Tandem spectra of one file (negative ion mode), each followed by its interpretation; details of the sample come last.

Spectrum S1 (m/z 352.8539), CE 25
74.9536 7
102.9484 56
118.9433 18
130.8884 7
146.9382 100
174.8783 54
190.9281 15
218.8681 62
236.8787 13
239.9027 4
Likely inorganic or metal-containing ion. (p = 0.80).

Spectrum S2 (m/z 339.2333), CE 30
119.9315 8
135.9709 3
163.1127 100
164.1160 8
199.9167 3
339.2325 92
Fragments with one fitting formula: 163.1127 C11H15O-. Candidate ion formulas, none certain: C23H31O2-, score 0.11.

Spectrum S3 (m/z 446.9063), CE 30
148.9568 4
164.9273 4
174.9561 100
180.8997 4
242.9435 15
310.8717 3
Likely inorganic or metal-containing ion. A better scan would help confirm this. (p = 0.78).

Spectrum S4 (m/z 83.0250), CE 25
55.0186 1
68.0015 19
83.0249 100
Ion C3H3N2O-, likely [M-H]- of C3H4N2O; structure open. A better scan would help confirm this. (p = 0.91).
Peaks: 68.0015: C2N2O-•; 83.0249: precursor

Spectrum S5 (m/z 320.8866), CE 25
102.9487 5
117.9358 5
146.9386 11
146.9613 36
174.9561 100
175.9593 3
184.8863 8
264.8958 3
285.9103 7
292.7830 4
Likely inorganic or metal-containing ion. (p = 0.80).

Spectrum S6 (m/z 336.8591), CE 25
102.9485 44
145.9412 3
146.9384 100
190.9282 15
Likely inorganic or metal-containing ion. (p = 0.80).

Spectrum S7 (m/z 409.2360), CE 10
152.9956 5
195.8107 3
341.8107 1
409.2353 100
Tentatively the lipid LPA 16:0 (C19H39O7P, [M-H]-). (p = 0.55).
Peaks: 152.9956: C3H6O5P-; 409.2353: precursor

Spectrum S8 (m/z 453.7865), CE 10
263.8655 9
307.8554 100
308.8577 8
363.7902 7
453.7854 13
Likely inorganic or metal-containing ion. (p = 0.80).

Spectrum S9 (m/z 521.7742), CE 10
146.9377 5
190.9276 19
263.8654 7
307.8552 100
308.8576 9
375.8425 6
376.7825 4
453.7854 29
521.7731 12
Likely inorganic or metal-containing ion. (p = 0.80).

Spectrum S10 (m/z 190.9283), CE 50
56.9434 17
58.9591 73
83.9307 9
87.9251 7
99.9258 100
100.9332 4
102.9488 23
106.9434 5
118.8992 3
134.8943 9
Likely inorganic or metal-containing ion. (p = 0.80).

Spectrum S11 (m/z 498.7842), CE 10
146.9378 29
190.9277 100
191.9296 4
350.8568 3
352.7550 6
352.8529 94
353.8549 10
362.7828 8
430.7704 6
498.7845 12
Likely inorganic or metal-containing ion. (p = 0.80).

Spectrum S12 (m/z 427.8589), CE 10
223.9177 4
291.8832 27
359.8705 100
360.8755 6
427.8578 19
Likely inorganic or metal-containing ion. (p = 0.65).

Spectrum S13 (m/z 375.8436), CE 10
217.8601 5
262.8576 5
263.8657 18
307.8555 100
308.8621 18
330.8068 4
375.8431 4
Likely inorganic or metal-containing ion. (p = 0.80).

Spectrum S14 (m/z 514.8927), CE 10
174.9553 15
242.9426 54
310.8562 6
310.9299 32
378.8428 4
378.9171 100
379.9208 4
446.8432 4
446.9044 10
Likely inorganic or metal-containing ion. (p = 0.80).

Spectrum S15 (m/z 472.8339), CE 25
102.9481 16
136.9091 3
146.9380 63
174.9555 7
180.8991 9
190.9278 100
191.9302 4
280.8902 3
Likely inorganic or metal-containing ion. (p = 0.80).

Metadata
Species named by the depositors: Homo sapiens
Dataset: Recurrent unidentified spectra of human plasma (consensus spectra)
